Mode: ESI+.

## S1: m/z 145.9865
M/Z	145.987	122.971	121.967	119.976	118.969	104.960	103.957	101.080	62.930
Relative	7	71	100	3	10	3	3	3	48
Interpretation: Reads as inorganic or metal-containing ion. Retention 6.8 min.

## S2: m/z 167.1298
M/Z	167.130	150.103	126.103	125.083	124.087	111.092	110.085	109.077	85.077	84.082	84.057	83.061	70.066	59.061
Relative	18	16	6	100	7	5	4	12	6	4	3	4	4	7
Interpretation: Likely formula C8H14N4 ([M+H]+, ion C8H15N4+). Retention 7.1 min.
Peak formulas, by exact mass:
- m/z 167.130 C8H15N4+ (precursor)
- m/z 150.103 C8H12N3+
- m/z 126.103 C6H12N3+
- m/z 125.083 C5H9N4+
- m/z 124.087 C6H10N3+
- m/z 111.092 C6H11N2+
- m/z 109.077 C6H9N2+
- m/z 85.077 C4H9N2+
- m/z 84.082 C5H10N+
- m/z 83.061 C4H7N2+
- m/z 59.061 C2H7N2+

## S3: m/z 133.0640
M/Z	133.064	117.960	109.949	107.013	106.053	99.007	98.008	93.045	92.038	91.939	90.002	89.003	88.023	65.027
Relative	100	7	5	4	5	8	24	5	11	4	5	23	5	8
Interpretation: Precursor loses HCN to 106.053. Small ions: 93.045 C5H5N2+. Retention 7.1 min.

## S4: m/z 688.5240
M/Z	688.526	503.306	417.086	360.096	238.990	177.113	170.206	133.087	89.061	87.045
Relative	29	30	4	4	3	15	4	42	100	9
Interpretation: Likely formula C34H70O12 ([M+NH4]+, ion C34H74NO12+). Likely class: Organooxygen compounds. Retention 7.2 min.
Candidates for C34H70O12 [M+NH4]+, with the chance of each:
- CCCCCCCCCCCCOCCOCCOCCOCCOCCOCCOCCOCCOCCOCCOCCO: 0.19
- CCCCCCCCCCC(C)OCCOCCOCCOCCOCCOCCOCCOCCOCCOCCOCCO (in silico): 0.04
- other: 0.77
Peak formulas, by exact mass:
- m/z 688.526 C34H74NO12+ (precursor)
- m/z 503.306 C22H47O12+
- m/z 177.113 C8H17O4+
- m/z 133.087 C6H13O3+
- m/z 89.061 C4H9O2+
- m/z 87.045 C4H7O2+

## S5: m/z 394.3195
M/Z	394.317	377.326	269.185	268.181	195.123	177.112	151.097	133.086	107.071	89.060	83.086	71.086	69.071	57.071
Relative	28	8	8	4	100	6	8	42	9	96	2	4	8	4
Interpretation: Best ion formula, uncertain: C28H41O+. The selected precursor is its M+1 isotope peak. Retention 7.3 min.

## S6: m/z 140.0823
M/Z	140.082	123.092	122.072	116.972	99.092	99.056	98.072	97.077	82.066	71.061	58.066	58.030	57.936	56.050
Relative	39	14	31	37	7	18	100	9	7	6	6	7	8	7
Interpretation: Likely formula C6H9N3O ([M+H]+, ion C6H10N3O+). Retention 8.1 min.
Peak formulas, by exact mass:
- m/z 140.082 C6H10N3O+ (precursor)
- m/z 122.072 C6H8N3+
- m/z 99.056 C4H7N2O+
- m/z 98.072 C4H8N3+
- m/z 97.077 C5H9N2+
- m/z 82.066 C5H8N+
- m/z 71.061 C3H7N2+
- m/z 58.066 C3H8N+
- m/z 58.030 C2H4NO+
- m/z 56.050 C3H6N+

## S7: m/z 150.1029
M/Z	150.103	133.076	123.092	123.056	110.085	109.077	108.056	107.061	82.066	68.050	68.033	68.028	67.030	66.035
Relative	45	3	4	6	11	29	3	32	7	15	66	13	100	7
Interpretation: Likely formula C8H11N3 ([M+H]+, ion C8H12N3+). Retention 8.3 min.
Candidates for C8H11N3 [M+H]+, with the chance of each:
- Cc1cc(N2CC2)nc(C)n1 (in silico): 0.12
- other: 0.88
Peak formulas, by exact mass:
- m/z 150.103 C8H12N3+ (precursor)
- m/z 123.092 C7H11N2+
- m/z 109.077 C6H9N2+
- m/z 107.061 C6H7N2+
- m/z 82.066 C5H8N+
- m/z 68.050 C4H6N+
- m/z 67.030 C3H3N2+
- m/z 66.035 C4H4N+

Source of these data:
Organism or sample type: Solanum tuberosum
Mass spectrometer: Orbitrap
Run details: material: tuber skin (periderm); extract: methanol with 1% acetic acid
